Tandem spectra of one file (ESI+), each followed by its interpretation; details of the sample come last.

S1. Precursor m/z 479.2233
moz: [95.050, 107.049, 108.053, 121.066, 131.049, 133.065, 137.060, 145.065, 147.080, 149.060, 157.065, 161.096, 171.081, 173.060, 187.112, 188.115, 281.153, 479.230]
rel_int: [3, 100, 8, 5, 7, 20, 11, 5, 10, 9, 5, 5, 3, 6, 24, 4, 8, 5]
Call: Tentative formulas, best first: C20H35N2O11+, score 0.58. Assuming C20H35N2O11+: fragment formulas: 281.153 C19H21O2+, 187.112 C13H15O+, 173.060 C11H9O2+, 161.096 C11H13O+, 157.065 C11H9O+, 149.060 C9H9O2+, 147.080 C10H11O+, 145.065 C10H9O+, 137.060 C8H9O2+, 133.065 C9H9O+, 131.049 C9H7O+, 107.049 C7H7O+. RT 2.8 min.

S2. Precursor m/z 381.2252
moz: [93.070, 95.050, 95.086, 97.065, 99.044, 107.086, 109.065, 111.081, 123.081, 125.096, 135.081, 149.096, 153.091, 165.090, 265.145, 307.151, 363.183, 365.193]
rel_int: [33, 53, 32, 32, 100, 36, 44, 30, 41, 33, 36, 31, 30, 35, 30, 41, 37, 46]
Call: Low-mass fragments fit 111.081 C7H11O+, 109.065 C7H9O+, 107.086 C8H11+, 99.044 C5H7O2+, 97.065 C6H9O+, 95.086 C7H11+, 95.050 C6H7O+, 93.070 C7H9+. RT 2.9 min.

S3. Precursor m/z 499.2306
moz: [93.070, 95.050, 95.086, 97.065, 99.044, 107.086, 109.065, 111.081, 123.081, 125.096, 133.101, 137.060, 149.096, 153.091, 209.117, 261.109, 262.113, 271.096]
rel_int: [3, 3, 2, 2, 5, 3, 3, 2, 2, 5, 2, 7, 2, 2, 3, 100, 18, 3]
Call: Tentative composition C26H36NaO8+. This scan alone may not settle the call. RT 3.8 min.
Assigned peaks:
  99.044 C5H7O2+
  137.060 C8H9O2+
  261.109 C13H18NaO4+

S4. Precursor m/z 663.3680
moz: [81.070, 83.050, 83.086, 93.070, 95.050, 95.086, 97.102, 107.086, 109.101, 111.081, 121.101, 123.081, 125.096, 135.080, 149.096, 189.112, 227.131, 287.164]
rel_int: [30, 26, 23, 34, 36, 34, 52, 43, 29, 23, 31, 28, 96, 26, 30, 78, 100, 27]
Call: Low-mass fragments fit 111.081 C7H11O+, 109.101 C8H13+, 107.086 C8H11+, 97.102 C7H13+, 95.086 C7H11+, 95.050 C6H7O+, 93.070 C7H9+, 83.086 C6H11+, 83.050 C5H7O+, 81.070 C6H9+. RT 4.6 min.

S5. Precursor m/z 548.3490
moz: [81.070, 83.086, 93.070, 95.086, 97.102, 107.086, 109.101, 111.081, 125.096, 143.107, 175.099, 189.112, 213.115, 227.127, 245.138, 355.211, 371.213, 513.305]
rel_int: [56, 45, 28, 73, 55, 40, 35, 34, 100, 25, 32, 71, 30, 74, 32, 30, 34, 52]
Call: Tentative composition C28H51O10+. The selected precursor is its M+1 isotope peak. RT 4.8 min.

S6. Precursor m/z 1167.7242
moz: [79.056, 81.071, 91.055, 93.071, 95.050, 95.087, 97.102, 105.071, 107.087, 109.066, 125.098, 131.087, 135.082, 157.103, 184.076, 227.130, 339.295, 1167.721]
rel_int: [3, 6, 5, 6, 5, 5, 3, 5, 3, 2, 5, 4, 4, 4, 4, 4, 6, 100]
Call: Unassigned. RT 5.4 min.

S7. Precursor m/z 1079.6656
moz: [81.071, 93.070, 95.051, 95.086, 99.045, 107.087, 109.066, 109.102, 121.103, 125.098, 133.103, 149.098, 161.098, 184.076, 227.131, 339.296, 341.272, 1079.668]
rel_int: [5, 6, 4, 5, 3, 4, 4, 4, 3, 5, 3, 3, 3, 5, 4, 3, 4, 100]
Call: Low-mass fragments fit 109.102 C8H13+, 95.086 C7H11+, 93.070 C7H9+, 81.071 C6H9+. RT 5.4 min.

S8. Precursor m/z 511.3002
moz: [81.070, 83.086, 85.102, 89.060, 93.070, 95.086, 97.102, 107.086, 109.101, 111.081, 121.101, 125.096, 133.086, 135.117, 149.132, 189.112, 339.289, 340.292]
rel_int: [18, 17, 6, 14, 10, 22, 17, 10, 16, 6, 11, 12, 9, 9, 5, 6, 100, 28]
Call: Low-mass fragments fit 149.132 C11H17+, 135.117 C10H15+, 111.081 C7H11O+, 109.101 C8H13+, 107.086 C8H11+, 97.102 C7H13+, 95.086 C7H11+, 93.070 C7H9+, 89.060 C4H9O2+, 85.102 C6H13+, 83.086 C6H11+, 81.070 C6H9+. Tentative formulas, best first: C26H43N2O8+, score 0.44. RT 5.4 min.

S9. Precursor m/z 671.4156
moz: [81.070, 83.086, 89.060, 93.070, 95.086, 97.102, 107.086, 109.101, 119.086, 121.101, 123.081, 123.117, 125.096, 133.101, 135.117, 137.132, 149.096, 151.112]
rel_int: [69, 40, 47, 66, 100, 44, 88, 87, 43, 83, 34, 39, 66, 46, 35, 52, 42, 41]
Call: Tentative formulas, best first: C39H59O9+, score 0.60. If right, neutral C39H58O9, [M+H]+. Assuming C39H59O9+: fragments: 151.112 C10H15O+, 137.132 C10H17+, 135.117 C10H15+, 123.117 C9H15+, 119.086 C9H11+, 109.101 C8H13+, 107.086 C8H11+, 97.102 C7H13+, 95.086 C7H11+, 93.070 C7H9+, 83.086 C6H11+, 81.070 C6H9+. RT 5.4 min.

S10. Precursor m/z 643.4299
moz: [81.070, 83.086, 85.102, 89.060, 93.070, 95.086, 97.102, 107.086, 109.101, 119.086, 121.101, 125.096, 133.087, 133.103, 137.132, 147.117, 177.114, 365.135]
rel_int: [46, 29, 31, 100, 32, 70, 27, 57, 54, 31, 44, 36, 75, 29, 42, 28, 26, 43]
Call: Low-mass fragments fit 147.117 C11H15+, 137.132 C10H17+, 119.086 C9H11+, 109.101 C8H13+, 107.086 C8H11+, 97.102 C7H13+, 95.086 C7H11+, 93.070 C7H9+, 89.060 C4H9O2+, 85.102 C6H13+, 83.086 C6H11+, 81.070 C6H9+. RT 5.4 min.

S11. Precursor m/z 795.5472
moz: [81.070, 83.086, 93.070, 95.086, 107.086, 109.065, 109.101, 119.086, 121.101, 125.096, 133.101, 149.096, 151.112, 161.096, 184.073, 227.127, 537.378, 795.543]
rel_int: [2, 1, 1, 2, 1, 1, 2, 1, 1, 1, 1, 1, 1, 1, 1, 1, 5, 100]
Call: Tentative composition C39H80NaO14+. Another ion of the same compound would help confirm this. RT 5.4 min.
Assigned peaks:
  81.070 C6H9+
  83.086 C6H11+
  93.070 C7H9+
  95.086 C7H11+
  107.086 C8H11+
  109.065 C7H9O+
  109.101 C8H13+
  119.086 C9H11+
  151.112 C10H15O+
  161.096 C11H13O+
  184.073 C9H12O4+•
  227.127 C10H20NaO4+
  795.543 precursor

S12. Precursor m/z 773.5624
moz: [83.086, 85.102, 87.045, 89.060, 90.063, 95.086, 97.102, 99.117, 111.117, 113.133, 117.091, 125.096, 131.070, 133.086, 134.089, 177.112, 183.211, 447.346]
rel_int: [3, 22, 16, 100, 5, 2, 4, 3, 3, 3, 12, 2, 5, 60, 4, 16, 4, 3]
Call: Tentative composition C39H81O14+. Another ion of the same compound would help confirm this. RT 5.5 min.
Assigned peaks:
  85.102 C6H13+
  87.045 C4H7O2+
  89.060 C4H9O2+
  97.102 C7H13+
  117.091 C6H13O2+
  131.070 C6H11O3+
  177.112 C8H17O4+

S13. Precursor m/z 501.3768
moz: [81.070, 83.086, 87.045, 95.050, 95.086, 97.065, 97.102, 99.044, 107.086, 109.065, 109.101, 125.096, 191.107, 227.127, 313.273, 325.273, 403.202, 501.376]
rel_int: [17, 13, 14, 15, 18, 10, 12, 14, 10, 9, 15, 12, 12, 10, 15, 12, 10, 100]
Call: Tentative composition C28H53O7+. RT 5.8 min.
Assigned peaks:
  81.070 C6H9+
  83.086 C6H11+
  87.045 C4H7O2+
  95.050 C6H7O+
  95.086 C7H11+
  97.065 C6H9O+
  97.102 C7H13+
  99.044 C5H7O2+
  107.086 C8H11+
  109.065 C7H9O+
  109.101 C8H13+
  191.107 C12H15O2+
  227.127 C12H19O4+
  313.273 C19H37O3+
  325.273 C20H37O3+
  501.376 precursor

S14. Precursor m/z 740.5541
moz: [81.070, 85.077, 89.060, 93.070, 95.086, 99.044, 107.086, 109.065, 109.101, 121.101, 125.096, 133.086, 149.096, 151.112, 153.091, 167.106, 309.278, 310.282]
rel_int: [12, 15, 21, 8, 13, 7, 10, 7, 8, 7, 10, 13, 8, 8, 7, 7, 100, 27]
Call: Tentative composition C38H78NO12+. This scan alone may not settle the call. RT 5.9 min.
Chance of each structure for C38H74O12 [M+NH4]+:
  CCCCCCCCC=CCCCCCCCC(=O)OCCOCCOCCOCCOCCOCCOCCOCCOCCOCCO (in silico) 0.14
  other 0.86
Assigned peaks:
  81.070 C6H9+
  89.060 C4H9O2+
  93.070 C7H9+
  95.086 C7H11+
  99.044 C5H7O2+
  107.086 C8H11+
  109.065 C7H9O+
  109.101 C8H13+
  151.112 C10H15O+
  167.106 C10H15O2+
  309.278 C20H37O2+

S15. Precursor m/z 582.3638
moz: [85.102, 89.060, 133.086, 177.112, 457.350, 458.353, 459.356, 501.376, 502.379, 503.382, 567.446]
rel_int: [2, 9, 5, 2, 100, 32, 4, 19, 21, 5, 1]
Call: Low-mass fragments fit 89.060 C4H9O2+. RT 6.1 min.

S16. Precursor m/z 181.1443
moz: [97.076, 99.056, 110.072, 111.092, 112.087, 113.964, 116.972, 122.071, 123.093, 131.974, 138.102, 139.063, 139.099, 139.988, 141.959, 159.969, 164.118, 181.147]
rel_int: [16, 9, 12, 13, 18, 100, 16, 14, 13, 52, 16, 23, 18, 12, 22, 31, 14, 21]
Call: Tentative composition C9H17N4+. The call may need more than this one scan. Some main peaks are unassigned, so the spectrum may be mixed. RT 6.6 min.

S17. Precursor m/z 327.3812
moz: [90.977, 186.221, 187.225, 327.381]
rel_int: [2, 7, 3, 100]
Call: Likely Didecyl-dimethylammonium, CCCCCCCCCC[N+](C)(C)CCCCCCCCCC or a close isomer (C22H48N, [M]+). The selected precursor is its M+1 isotope peak. RT 7.5 min.

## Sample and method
Listed for the study as a whole: Homo sapiens, environmental samples
Acquired on: Orbitrap (Q-Exactive)
Study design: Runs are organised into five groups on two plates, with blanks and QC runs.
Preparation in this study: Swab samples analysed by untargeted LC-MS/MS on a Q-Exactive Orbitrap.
Sample: material: swab
